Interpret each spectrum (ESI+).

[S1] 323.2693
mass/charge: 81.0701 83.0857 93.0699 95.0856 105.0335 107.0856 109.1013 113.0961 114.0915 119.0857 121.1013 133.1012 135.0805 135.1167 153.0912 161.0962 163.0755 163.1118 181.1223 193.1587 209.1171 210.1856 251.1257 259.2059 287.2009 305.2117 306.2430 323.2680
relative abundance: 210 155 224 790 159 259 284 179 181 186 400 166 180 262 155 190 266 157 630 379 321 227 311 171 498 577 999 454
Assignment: Ion formula C19H35N2O2+; adduct and structure open. This scan alone may not settle the call. RT 569 s.
Peak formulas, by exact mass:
323.2680: precursor
306.2430: C19H32NO2+ (loss of NH3)
259.2059: C18H27O+ (loss of CH8N2O)
210.1856: C13H24NO+
193.1587: C13H21O+
181.1223: C11H17O2+
163.1118: C11H15O+
163.0755: C10H11O2+
161.0962: C11H13O+
153.0912: C9H13O2+
135.1167: C10H15+
135.0805: C9H11O+
133.1012: C10H13+
119.0857: C9H11+
114.0915: C6H12NO+
113.0961: C7H13O+
109.1013: C8H13+
107.0856: C8H11+
105.0335: C7H5O+
95.0856: C7H11+
93.0699: C7H9+
83.0857: C6H11+
81.0701: C6H9+

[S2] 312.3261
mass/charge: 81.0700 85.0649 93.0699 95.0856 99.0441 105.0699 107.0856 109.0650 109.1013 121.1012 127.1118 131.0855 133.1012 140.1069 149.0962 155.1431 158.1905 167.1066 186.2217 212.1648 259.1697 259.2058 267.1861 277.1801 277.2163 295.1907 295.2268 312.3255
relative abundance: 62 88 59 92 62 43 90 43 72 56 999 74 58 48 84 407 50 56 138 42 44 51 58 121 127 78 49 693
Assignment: Tentative composition C20H42NO+. RT 574 s.
Peak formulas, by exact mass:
312.3255: precursor
186.2217: C12H28N+
158.1905: C10H24N+
155.1431: C10H19O+
127.1118: C8H15O+
109.1013: C8H13+
107.0856: C8H11+
95.0856: C7H11+
93.0699: C7H9+
85.0649: C5H9O+
81.0700: C6H9+

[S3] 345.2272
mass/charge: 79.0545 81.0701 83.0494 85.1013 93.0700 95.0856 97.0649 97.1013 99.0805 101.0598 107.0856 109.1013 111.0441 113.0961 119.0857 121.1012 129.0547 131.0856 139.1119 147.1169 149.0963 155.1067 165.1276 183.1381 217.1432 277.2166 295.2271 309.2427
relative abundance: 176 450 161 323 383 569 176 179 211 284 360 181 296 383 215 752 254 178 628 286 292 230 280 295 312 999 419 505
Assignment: C18H33O6+; most likely C18H32O6 as [M+H]+. No structure assigned. RT 580 s.
Peak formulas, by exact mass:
217.1432: C11H21O4+
183.1381: C11H19O2+
165.1276: C11H17O+
155.1067: C9H15O2+
149.0963: C10H13O+
147.1169: C11H15+
139.1119: C9H15O+
131.0856: C10H11+
129.0547: C6H9O3+
119.0857: C9H11+
113.0961: C7H13O+
111.0441: C6H7O2+
109.1013: C8H13+
107.0856: C8H11+
101.0598: C5H9O2+
99.0805: C6H11O+
97.1013: C7H13+
97.0649: C6H9O+
95.0856: C7H11+
93.0700: C7H9+
85.1013: C6H13+
83.0494: C5H7O+
81.0701: C6H9+
79.0545: C6H7+

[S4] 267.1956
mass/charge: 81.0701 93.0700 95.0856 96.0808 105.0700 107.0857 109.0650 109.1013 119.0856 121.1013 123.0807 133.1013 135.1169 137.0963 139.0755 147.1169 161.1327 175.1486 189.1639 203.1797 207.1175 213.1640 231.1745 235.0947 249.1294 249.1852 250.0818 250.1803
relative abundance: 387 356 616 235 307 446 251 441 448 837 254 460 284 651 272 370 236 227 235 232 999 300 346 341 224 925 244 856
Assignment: C16H27O3+; most likely C16H26O3 as [M+H]+. No structure assigned. RT 590 s.
Peak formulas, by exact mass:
249.1852: C16H25O2+ (loss of H2O)
231.1745: C16H23O+ (loss of 2 H2O)
213.1640: C16H21+ (loss of 3 H2O)
203.1797: C15H23+ (loss of CH2O2 + H2O)
189.1639: C14H21+ (loss of C2H6O3)
175.1486: C13H19+ (loss of C3H8O3)
161.1327: C12H17+
147.1169: C11H15+
139.0755: C8H11O2+
137.0963: C9H13O+
135.1169: C10H15+
133.1013: C10H13+
123.0807: C8H11O+
119.0856: C9H11+
109.1013: C8H13+
109.0650: C7H9O+
107.0857: C8H11+
105.0700: C8H9+
95.0856: C7H11+
93.0700: C7H9+
81.0701: C6H9+

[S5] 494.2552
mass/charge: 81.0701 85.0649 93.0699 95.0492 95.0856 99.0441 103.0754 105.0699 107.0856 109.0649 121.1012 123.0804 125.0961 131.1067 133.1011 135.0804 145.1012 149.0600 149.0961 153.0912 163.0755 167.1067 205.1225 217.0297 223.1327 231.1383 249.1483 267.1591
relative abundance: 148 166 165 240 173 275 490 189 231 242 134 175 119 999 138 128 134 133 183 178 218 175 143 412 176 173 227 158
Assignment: By mass alone: 167.1067 C10H15O2+, 153.0912 C9H13O2+, 149.0961 C10H13O+, 145.1012 C11H13+, 135.0804 C9H11O+, 133.1011 C10H13+, 131.1067 C7H15O2+, 125.0961 C8H13O+, 123.0804 C8H11O+, 109.0649 C7H9O+, 107.0856 C8H11+, 105.0699 C8H9+, 103.0754 C5H11O2+, 99.0441 C5H7O2+, 95.0856 C7H11+, 95.0492 C6H7O+, 93.0699 C7H9+, 85.0649 C5H9O+, 81.0701 C6H9+. RT 590 s.

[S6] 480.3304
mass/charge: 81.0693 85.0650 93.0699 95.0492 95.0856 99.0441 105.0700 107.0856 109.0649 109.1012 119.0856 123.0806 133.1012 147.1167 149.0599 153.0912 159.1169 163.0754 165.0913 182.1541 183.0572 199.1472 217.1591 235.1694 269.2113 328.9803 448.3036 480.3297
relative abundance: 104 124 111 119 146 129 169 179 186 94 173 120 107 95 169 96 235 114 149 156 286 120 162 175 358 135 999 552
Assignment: Losses from the precursor: CH4O to 448.3036. By mass alone: 165.0913 C10H13O2+, 159.1169 C12H15+, 153.0912 C9H13O2+, 147.1167 C11H15+, 133.1012 C10H13+, 123.0806 C8H11O+, 119.0856 C9H11+, 109.1012 C8H13+, 109.0649 C7H9O+, 107.0856 C8H11+, 105.0700 C8H9+, 99.0441 C5H7O2+, 95.0856 C7H11+, 95.0492 C6H7O+, 93.0699 C7H9+, 85.0650 C5H9O+. RT 594 s.

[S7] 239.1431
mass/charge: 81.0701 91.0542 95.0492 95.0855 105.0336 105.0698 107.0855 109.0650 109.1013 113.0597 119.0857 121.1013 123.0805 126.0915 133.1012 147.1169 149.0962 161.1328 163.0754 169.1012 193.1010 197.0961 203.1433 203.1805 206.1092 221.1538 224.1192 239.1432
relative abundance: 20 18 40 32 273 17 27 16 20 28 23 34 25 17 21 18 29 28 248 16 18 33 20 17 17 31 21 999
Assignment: Tentative composition C17H19O+. RT 596 s.
Peak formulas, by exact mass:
239.1432: precursor
197.0961: C14H13O+ (loss of C3H6)
193.1010: C15H13+ (loss of C2H6O)
169.1012: C13H13+ (loss of C4H6O)
149.0962: C10H13O+ (loss of C7H6)
147.1169: C11H15+ (loss of C6H4O)
133.1012: C10H13+
123.0805: C8H11O+
119.0857: C9H11+
109.1013: C8H13+
109.0650: C7H9O+
107.0855: C8H11+
105.0698: C8H9+
105.0336: C7H5O+
95.0855: C7H11+
95.0492: C6H7O+
91.0542: C7H7+
81.0701: C6H9+

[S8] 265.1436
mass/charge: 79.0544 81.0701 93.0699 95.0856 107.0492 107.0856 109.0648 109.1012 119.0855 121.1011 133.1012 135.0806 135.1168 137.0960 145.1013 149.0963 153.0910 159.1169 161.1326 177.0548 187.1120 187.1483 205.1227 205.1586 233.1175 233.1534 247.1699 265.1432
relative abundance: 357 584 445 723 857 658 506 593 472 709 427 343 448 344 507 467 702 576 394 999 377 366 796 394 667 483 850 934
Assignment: C15H21O4+; most likely C15H20O4 as [M+H]+. No structure assigned. This scan alone may not settle the call. RT 596 s.
Peak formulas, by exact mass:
265.1432: precursor
233.1175: C14H17O3+ (loss of CH4O)
205.1227: C13H17O2+ (loss of C2H4O2)
187.1483: C14H19+ (loss of CH2O4)
187.1120: C13H15O+ (loss of C2H6O3)
177.0548: C10H9O3+ (loss of C5H12O)
161.1326: C12H17+
159.1169: C12H15+
153.0910: C9H13O2+
149.0963: C10H13O+
145.1013: C11H13+
137.0960: C9H13O+
135.1168: C10H15+
135.0806: C9H11O+
133.1012: C10H13+
119.0855: C9H11+
109.1012: C8H13+
109.0648: C7H9O+
107.0856: C8H11+
107.0492: C7H7O+
95.0856: C7H11+
93.0699: C7H9+
81.0701: C6H9+
79.0544: C6H7+

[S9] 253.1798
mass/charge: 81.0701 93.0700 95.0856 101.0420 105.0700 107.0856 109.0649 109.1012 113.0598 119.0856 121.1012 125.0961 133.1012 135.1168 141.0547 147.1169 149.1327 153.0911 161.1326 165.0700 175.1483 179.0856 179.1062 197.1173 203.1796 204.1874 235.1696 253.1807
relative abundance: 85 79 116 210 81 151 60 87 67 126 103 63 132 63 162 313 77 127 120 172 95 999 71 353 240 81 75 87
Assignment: C15H25O3+; most likely C15H24O3 as [M+H]+. No structure assigned. RT 601 s.
Peak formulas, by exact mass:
253.1807: precursor
235.1696: C15H23O2+ (loss of H2O)
197.1173: C11H17O3+ (loss of C4H8)
179.1062: C11H15O2+ (loss of C4H10O)
175.1483: C13H19+ (loss of C2H6O3)
161.1326: C12H17+ (loss of C3H8O3)
153.0911: C9H13O2+
149.1327: C11H17+
147.1169: C11H15+
141.0547: C7H9O3+
135.1168: C10H15+
133.1012: C10H13+
125.0961: C8H13O+
119.0856: C9H11+
113.0598: C6H9O2+
109.1012: C8H13+
109.0649: C7H9O+
107.0856: C8H11+
105.0700: C8H9+
95.0856: C7H11+
93.0700: C7H9+
81.0701: C6H9+

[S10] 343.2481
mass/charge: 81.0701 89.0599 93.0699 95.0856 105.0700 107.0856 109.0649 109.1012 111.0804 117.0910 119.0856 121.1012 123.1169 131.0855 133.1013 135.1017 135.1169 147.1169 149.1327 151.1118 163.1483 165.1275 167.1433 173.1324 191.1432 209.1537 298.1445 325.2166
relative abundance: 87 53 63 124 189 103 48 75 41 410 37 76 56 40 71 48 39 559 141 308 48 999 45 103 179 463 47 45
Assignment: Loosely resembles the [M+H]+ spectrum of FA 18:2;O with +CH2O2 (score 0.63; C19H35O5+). Candidate ion formulas, none certain: C19H35O5+ (score 0.85, explains 95%). Under C19H35O5+: assigned ions: 209.1537 C13H21O2+, 173.1324 C13H17+, 167.1433 C11H19O+, 165.1275 C11H17O+, 163.1483 C12H19+, 151.1118 C10H15O+, 149.1327 C11H17+, 147.1169 C11H15+, 135.1017 C6H15O3+, 133.1013 C10H13+, 131.0855 C10H11+, 123.1169 C9H15+, 117.0910 C6H13O2+, 111.0804 C7H11O+, 109.1012 C8H13+, 109.0649 C7H9O+, 107.0856 C8H11+, 105.0700 C8H9+, 95.0856 C7H11+, 93.0699 C7H9+, 81.0701 C6H9+. RT 619 s.

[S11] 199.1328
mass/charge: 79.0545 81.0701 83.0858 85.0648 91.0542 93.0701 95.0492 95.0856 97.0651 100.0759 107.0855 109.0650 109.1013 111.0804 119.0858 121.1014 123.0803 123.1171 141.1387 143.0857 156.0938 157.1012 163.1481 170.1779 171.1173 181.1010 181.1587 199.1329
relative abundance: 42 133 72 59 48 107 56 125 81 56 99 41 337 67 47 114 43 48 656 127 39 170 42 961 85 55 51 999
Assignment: Ion formula C11H19O3+; adduct and structure open. RT 624 s.

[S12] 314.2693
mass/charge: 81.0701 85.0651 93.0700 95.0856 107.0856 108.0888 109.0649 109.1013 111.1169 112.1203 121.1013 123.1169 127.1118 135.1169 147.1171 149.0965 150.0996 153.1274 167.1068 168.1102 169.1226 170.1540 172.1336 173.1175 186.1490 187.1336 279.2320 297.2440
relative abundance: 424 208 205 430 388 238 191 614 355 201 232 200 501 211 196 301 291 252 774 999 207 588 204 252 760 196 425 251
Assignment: Ion formula C18H36NO3+; adduct and structure open. RT 625 s.
Peak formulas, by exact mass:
279.2320: C18H31O2+ (loss of H2O + NH3)
187.1336: C10H19O3+
186.1490: C10H20NO2+
173.1175: C9H17O3+
172.1336: C9H18NO2+
170.1540: C10H20NO+
169.1226: C10H17O2+
167.1068: C10H15O2+
153.1274: C10H17O+
149.0965: C10H13O+
147.1171: C11H15+
135.1169: C10H15+
127.1118: C8H15O+
123.1169: C9H15+
111.1169: C8H15+
109.1013: C8H13+
109.0649: C7H9O+
107.0856: C8H11+
95.0856: C7H11+
93.0700: C7H9+
85.0651: C5H9O+
81.0701: C6H9+

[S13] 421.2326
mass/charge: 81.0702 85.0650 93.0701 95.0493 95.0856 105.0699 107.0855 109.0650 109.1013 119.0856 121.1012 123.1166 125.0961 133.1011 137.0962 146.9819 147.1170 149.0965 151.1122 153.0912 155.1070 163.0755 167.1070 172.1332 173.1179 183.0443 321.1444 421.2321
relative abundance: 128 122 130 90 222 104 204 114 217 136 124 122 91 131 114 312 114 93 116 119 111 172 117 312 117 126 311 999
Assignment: Likely Tri(butoxyethyl)phosphate, CCCCOCCOP(=O)(OCCOCCCC)OCCOCCCC (C18H39O7P, [M+Na]+). Class: Organic phosphoric acids and derivatives. This scan alone may not settle the call. RT 632 s.
Peak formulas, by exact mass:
421.2321: precursor
321.1444: C12H27NaO6P+
173.1179: C9H17O3+
167.1070: C10H15O2+
163.0755: C10H11O2+
155.1070: C9H15O2+
153.0912: C9H13O2+
151.1122: C10H15O+
149.0965: C10H13O+
147.1170: C11H15+
146.9819: C2H5NaO4P+
137.0962: C9H13O+
133.1011: C10H13+
125.0961: C8H13O+
123.1166: C9H15+
119.0856: C9H11+
109.1013: C8H13+
109.0650: C7H9O+
107.0855: C8H11+
105.0699: C8H9+
95.0856: C7H11+
95.0493: C6H7O+
93.0701: C7H9+
85.0650: C5H9O+
81.0702: C6H9+
Candidates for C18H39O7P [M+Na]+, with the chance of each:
Tri(butoxyethyl)phosphate, CCCCOCCOP(=O)(OCCOCCCC)OCCOCCCC (73%)
tris(6-hydroxyhexyl) phosphate, O=P(OCCCCCCO)(OCCCCCCO)OCCCCCCO (5%)
tris[2-(2-methylpropoxy)ethyl] phosphate, CC(C)COCCOP(=O)(OCCOCC(C)C)OCCOCC(C)C (5%)
other (17%)

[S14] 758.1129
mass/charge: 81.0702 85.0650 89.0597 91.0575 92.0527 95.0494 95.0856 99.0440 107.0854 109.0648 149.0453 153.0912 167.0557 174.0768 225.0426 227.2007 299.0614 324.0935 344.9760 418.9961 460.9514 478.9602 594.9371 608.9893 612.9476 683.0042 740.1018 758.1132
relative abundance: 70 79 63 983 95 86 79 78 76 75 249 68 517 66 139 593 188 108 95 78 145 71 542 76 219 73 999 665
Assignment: Candidate ion formulas, none certain: C28H34NNaO18PS+ (score 0.23, explains 87%); C29H34ClNNaO17S+ (score 0.10, explains 87%). Losses from the precursor: H2O to 740.1018. By mass alone: 153.0912 C9H13O2+, 109.0648 C7H9O+, 107.0854 C8H11+, 99.0440 C5H7O2+, 95.0856 C7H11+, 95.0494 C6H7O+, 89.0597 C4H9O2+, 85.0650 C5H9O+, 81.0702 C6H9+. RT 632 s.

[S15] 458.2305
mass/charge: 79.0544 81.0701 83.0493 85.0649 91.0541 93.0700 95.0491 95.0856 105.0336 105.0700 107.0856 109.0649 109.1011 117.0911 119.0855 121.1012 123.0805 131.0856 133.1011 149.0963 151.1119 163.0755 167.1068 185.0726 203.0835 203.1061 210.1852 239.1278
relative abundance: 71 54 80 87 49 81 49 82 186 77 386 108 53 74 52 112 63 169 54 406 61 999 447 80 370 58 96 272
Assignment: Candidate ion formulas, none certain: C22H37NO7P+ (score 0.42, explains 100%). By mass alone: 167.1068 C10H15O2+, 151.1119 C10H15O+, 149.0963 C10H13O+, 133.1011 C10H13+, 131.0856 C10H11+, 123.0805 C8H11O+, 119.0855 C9H11+, 117.0911 C6H13O2+, 109.1011 C8H13+, 109.0649 C7H9O+, 107.0856 C8H11+, 105.0700 C8H9+, 95.0856 C7H11+, 93.0700 C7H9+, 85.0649 C5H9O+, 83.0493 C5H7O+, 81.0701 C6H9+, 79.0544 C6H7+. RT 635 s.

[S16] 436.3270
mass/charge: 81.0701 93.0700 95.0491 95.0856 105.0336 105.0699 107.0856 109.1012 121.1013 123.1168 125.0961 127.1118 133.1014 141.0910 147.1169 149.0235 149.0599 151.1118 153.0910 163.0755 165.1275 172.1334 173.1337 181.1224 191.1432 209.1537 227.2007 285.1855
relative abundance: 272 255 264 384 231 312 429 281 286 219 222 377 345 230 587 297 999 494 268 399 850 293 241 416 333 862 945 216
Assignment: Tentative composition C22H46NO7+. This ion alone may not settle the call. RT 641 s.
Peak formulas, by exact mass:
227.2007: C14H27O2+
209.1537: C13H21O2+
191.1432: C13H19O+
181.1224: C11H17O2+
172.1334: C9H18NO2+
165.1275: C11H17O+
163.0755: C10H11O2+
153.0910: C9H13O2+
151.1118: C10H15O+
149.0599: C9H9O2+
149.0235: C8H5O3+
147.1169: C11H15+
141.0910: C8H13O2+
133.1014: C10H13+
127.1118: C8H15O+
125.0961: C8H13O+
123.1168: C9H15+
109.1012: C8H13+
107.0856: C8H11+
105.0699: C8H9+
105.0336: C7H5O+
95.0856: C7H11+
95.0491: C6H7O+
93.0700: C7H9+
81.0701: C6H9+

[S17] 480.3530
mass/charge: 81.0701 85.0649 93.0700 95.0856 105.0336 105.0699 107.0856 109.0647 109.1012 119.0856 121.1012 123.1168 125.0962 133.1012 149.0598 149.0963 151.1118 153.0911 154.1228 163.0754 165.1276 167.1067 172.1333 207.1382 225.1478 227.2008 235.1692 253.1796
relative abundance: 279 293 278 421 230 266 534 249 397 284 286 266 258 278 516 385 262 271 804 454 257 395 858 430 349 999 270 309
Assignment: Tentative composition C24H50NO8+. This ion alone may not settle the call. RT 641 s.
Peak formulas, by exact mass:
253.1796: C15H25O3+
235.1692: C15H23O2+
227.2008: C14H27O2+
225.1478: C13H21O3+
207.1382: C13H19O2+
172.1333: C9H18NO2+
167.1067: C10H15O2+
165.1276: C11H17O+
163.0754: C10H11O2+
154.1228: C9H16NO+
153.0911: C9H13O2+
151.1118: C10H15O+
149.0963: C10H13O+
149.0598: C9H9O2+
133.1012: C10H13+
125.0962: C8H13O+
123.1168: C9H15+
119.0856: C9H11+
109.1012: C8H13+
109.0647: C7H9O+
107.0856: C8H11+
105.0699: C8H9+
105.0336: C7H5O+
95.0856: C7H11+
93.0700: C7H9+
85.0649: C5H9O+
81.0701: C6H9+

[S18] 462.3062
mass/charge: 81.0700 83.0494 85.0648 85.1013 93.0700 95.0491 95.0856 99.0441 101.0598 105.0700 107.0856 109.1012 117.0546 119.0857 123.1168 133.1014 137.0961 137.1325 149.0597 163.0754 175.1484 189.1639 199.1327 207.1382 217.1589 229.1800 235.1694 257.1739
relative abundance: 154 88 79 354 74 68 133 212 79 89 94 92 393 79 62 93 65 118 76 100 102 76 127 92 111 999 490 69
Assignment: Tentative composition C23H44NO8+. This spectrum alone may not be enough to confirm it. RT 651 s.
Peak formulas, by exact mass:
257.1739: C14H25O4+
235.1694: C15H23O2+
229.1800: C13H25O3+
217.1589: C15H21O+
207.1382: C13H19O2+
199.1327: C11H19O3+
189.1639: C14H21+
175.1484: C13H19+
163.0754: C10H11O2+
149.0597: C9H9O2+
137.1325: C10H17+
137.0961: C9H13O+
133.1014: C10H13+
123.1168: C9H15+
119.0857: C9H11+
117.0546: C5H9O3+
109.1012: C8H13+
107.0856: C8H11+
105.0700: C8H9+
101.0598: C5H9O2+
99.0441: C5H7O2+
95.0856: C7H11+
95.0491: C6H7O+
93.0700: C7H9+
85.1013: C6H13+
85.0648: C5H9O+
83.0494: C5H7O+
81.0700: C6H9+

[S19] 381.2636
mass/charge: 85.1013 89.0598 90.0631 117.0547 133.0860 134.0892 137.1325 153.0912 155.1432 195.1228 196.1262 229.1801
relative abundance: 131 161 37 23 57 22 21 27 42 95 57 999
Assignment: C22H37O5+; most likely C22H36O5 as [M+H]+. No structure assigned. This scan alone may not settle the call. RT 655 s.
Peak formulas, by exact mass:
229.1801: C13H25O3+
195.1228: C8H19O5+
155.1432: C10H19O+
85.1013: C6H13+

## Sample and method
Source given for the study: environmental samples
Mass spectrometer: Q Exactive
Study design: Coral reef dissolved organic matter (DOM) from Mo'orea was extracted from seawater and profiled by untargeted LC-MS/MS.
Material: seawater DOM (PPL extract)
Method: Q Exactive LC-MS/MS, PPL extract
Setting: coral reef, Mo'orea
Study: Experimental and Environmental Metabolomics of Coral Reef DOM from Moorea, Polynesia (2019)
Tags: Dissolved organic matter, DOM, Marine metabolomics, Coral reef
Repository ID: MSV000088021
